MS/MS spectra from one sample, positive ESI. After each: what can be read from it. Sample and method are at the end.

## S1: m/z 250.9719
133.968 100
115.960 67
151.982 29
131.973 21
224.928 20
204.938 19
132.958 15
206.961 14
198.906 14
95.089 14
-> Reads as inorganic or metal-containing ion. (p = 0.65). RT = 625 s

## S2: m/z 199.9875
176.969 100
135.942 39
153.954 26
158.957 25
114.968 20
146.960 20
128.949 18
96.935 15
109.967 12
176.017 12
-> Reads as inorganic or metal-containing ion. (p = 0.65). RT = 626 s

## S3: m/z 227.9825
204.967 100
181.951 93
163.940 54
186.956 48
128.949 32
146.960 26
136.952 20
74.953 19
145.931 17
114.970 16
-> Reads as inorganic or metal-containing ion. (p = 0.80). RT = 627 s

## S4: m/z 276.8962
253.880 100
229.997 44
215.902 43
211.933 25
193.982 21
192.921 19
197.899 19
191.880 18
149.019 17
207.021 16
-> Reads as inorganic or metal-containing ion. (p = 0.65). RT = 627 s

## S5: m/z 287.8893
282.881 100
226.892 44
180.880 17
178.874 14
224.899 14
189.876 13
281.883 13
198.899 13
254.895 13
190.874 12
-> Reads as inorganic or metal-containing ion. (p = 0.65). RT = 627 s

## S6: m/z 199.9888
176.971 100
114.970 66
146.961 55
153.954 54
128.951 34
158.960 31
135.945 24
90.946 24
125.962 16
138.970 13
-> Reads as inorganic or metal-containing ion. (p = 0.80). RT = 627 s

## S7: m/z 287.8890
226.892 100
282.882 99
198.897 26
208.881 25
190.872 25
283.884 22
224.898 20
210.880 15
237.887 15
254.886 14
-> Reads as inorganic or metal-containing ion. (p = 0.65). RT = 628 s

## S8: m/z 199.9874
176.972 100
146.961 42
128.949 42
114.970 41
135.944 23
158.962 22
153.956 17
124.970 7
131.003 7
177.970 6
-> Reads as inorganic or metal-containing ion. (p = 0.80). RT = 628 s

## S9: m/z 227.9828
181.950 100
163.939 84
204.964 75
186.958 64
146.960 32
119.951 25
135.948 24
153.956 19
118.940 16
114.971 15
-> Reads as inorganic or metal-containing ion. (p = 0.80). RT = 628 s

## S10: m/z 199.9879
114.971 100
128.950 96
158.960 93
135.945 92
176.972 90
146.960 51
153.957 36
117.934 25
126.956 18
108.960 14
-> Reads as inorganic or metal-containing ion. (p = 0.80). RT = 629 s

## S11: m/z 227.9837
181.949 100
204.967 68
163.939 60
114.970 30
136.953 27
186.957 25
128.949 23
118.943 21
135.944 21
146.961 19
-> Reads as inorganic or metal-containing ion. (p = 0.80). RT = 629 s

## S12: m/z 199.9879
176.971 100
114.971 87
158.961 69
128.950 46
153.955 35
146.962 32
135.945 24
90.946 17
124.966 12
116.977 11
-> Reads as inorganic or metal-containing ion. (p = 0.80). RT = 629 s

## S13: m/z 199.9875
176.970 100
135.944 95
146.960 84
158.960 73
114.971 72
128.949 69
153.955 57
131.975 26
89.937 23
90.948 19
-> Reads as inorganic or metal-containing ion. (p = 0.80). RT = 630 s

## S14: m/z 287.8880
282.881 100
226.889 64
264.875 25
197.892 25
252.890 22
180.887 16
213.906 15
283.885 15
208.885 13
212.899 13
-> Best ion formula, uncertain: C10H4BrKNS+. Much of the strong signal is not assigned to this ion. RT = 631 s

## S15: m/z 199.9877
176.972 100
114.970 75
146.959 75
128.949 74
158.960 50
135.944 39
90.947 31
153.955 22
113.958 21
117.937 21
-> Reads as inorganic or metal-containing ion. (p = 0.80). RT = 631 s

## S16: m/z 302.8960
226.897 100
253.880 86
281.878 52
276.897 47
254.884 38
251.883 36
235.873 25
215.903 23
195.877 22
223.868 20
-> Reads as inorganic or metal-containing ion. (p = 0.65). RT = 631 s

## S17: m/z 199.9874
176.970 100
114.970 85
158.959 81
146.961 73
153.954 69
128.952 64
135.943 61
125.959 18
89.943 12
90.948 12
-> Reads as inorganic or metal-containing ion. (p = 0.80). RT = 632 s

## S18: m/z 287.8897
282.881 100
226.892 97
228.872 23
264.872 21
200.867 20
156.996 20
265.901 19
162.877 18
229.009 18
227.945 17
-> Reads as inorganic or metal-containing ion. (p = 0.65). RT = 632 s

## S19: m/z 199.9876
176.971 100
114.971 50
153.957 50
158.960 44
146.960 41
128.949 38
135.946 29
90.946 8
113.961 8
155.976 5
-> Reads as inorganic or metal-containing ion. (p = 0.80). RT = 633 s

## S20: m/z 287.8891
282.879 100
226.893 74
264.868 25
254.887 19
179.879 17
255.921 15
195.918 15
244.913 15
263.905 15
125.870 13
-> Reads as inorganic or metal-containing ion. (p = 0.65). RT = 633 s

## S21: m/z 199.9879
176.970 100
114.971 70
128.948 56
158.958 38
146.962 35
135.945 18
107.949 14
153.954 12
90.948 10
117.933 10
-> Reads as inorganic or metal-containing ion. (p = 0.80). RT = 634 s

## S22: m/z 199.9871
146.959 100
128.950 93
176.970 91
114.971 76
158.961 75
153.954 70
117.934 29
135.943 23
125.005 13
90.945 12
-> Reads as inorganic or metal-containing ion. (p = 0.80). RT = 635 s

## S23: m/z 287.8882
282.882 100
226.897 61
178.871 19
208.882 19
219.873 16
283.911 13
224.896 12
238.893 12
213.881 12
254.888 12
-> Reads as inorganic or metal-containing ion. (p = 0.65). RT = 635 s

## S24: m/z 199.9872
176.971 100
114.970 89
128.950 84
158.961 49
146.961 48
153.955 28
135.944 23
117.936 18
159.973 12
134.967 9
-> Reads as inorganic or metal-containing ion. (p = 0.80). RT = 635 s

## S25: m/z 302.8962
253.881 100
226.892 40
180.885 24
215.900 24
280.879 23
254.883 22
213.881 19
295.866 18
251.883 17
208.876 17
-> Reads as inorganic or metal-containing ion. (p = 0.65). RT = 635 s

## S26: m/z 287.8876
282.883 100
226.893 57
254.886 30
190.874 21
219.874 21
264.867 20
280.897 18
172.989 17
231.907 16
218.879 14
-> Reads as inorganic or metal-containing ion. (p = 0.65). RT = 636 s

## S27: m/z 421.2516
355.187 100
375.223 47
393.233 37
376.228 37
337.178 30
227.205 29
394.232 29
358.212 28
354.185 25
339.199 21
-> Losses from the precursor: CH3NO to 376.228. RT = 636 s

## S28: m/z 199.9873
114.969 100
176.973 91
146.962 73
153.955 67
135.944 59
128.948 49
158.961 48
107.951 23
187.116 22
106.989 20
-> Reads as inorganic or metal-containing ion. (p = 0.80). RT = 636 s

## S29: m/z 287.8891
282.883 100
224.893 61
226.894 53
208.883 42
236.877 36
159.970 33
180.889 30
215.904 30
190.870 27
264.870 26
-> Best ion formula, uncertain: C7HCl2NNaO4S+. Much of the strong signal is not assigned to this ion. RT = 636 s

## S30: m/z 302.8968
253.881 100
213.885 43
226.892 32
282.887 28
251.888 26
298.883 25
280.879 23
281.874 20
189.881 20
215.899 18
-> Reads as inorganic or metal-containing ion. (p = 0.65). RT = 637 s

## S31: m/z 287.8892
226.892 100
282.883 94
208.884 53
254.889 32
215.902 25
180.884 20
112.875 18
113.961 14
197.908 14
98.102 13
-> Reads as inorganic or metal-containing ion. (p = 0.65). RT = 637 s

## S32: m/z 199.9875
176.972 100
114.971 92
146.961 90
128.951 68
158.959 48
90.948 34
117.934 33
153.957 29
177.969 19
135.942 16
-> Reads as inorganic or metal-containing ion. (p = 0.80). RT = 638 s

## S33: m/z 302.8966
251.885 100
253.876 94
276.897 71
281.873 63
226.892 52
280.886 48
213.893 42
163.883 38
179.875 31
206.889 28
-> Reads as inorganic or metal-containing ion. (p = 0.65). RT = 639 s

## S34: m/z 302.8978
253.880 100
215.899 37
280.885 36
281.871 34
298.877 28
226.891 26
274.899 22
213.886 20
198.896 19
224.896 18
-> Reads as inorganic or metal-containing ion. (p = 0.65). RT = 640 s

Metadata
Species: Homo sapiens
Acquired on: maXis
Study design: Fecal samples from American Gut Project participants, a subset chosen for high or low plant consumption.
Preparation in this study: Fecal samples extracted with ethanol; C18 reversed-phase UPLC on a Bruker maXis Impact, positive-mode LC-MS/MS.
Material: feces
Method: C18 RP-UPLC, Bruker maXis Impact, positive mode
Extract: ethanol
Data set: AGP high/low plant consumption subset
MassIVE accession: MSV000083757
